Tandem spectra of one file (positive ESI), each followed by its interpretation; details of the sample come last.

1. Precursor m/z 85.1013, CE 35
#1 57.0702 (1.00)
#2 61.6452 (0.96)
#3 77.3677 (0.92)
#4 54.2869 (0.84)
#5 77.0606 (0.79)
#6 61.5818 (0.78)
The ion is C6H13+. This scan alone may not settle the call. Some main peaks are unassigned, so the spectrum may be mixed. The spectrum may be mixed. Observed at 144 s.

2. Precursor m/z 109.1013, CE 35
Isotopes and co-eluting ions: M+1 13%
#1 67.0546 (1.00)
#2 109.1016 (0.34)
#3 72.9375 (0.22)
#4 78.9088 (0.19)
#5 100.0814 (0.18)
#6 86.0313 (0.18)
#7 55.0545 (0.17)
The ion is C8H13+. This scan alone may not settle the call. Observed at 142 s.
Peak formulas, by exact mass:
  109.1016 C8H13+ precursor
  67.0546 C5H7+ (loss of C3H6)
  55.0545 C4H7+ (loss of C4H6)

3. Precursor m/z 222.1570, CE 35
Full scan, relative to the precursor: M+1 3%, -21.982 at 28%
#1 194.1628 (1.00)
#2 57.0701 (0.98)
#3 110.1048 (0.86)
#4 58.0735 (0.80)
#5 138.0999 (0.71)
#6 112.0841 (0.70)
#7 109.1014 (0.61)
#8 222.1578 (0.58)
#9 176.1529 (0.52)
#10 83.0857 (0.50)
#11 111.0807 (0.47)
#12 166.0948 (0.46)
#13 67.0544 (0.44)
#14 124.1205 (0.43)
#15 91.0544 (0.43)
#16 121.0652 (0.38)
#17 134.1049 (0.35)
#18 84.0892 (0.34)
The ion is C14H21O2+. The selected precursor is its M+1 isotope peak. Observed at 144 s.

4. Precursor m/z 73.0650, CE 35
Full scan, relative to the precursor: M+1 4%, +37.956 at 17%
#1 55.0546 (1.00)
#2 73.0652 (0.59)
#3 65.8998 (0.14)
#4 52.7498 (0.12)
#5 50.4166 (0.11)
The ion is C4H9O+. This scan alone may not settle the call. Observed at 145 s.
Peak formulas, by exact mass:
  73.0652 C4H9O+ precursor
  55.0546 C4H7+ (loss of H2O)
Structure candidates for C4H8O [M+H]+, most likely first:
  2-methylpropanal, CC(C)C=O: 13%
  Butanone, CCC(C)=O: 7%
  Butanal, CCCC=O: 3%
  other: 77%

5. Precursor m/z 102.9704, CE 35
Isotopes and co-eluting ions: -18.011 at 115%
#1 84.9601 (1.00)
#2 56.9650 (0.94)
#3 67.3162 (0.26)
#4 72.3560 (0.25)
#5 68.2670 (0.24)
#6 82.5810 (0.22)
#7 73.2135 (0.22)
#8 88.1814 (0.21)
Likely inorganic or metal-containing ion. Observed at 144 s.

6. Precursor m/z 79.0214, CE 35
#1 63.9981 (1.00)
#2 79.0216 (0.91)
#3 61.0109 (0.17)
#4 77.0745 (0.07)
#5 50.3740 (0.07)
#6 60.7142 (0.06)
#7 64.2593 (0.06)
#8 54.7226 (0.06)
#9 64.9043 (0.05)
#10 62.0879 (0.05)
Best ion formula, uncertain: C2H7OS+. Observed at 141 s.
Peak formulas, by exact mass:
  79.0216 C2H7OS+ precursor
  61.0109 C2H5S+ (loss of H2O)
Structure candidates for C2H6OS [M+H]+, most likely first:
  Dimethyl sulfoxide, C[S+](C)[O-]: 7%
  2-Mercaptoethanol, OCCS: 3%
  other: 90%

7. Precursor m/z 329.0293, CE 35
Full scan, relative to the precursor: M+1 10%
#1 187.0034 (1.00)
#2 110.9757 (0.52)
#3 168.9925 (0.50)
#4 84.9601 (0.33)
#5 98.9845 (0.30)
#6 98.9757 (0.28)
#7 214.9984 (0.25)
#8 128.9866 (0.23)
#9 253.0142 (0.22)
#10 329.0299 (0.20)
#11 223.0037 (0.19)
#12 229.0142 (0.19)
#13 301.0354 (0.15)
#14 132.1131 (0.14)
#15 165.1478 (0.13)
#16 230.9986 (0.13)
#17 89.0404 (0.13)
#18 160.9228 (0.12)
Reads as calcium adduct ion (CaC10H13N2O8+). This scan alone may not settle the call. Observed at 144 s.

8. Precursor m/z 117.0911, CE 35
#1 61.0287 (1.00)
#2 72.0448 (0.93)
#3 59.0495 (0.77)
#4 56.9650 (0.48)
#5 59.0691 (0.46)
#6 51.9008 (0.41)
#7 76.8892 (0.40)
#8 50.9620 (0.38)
The ion is C6H13O2+. Some main peaks are unassigned, so the spectrum may be mixed. The spectrum may be mixed. Observed at 141 s.

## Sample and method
Organism: Vibrio cholerae
Acquired on: Thermo Fusion Orbitrap
Material: bacterial cells
Method: rp pos
Strain: N16961 background
Sample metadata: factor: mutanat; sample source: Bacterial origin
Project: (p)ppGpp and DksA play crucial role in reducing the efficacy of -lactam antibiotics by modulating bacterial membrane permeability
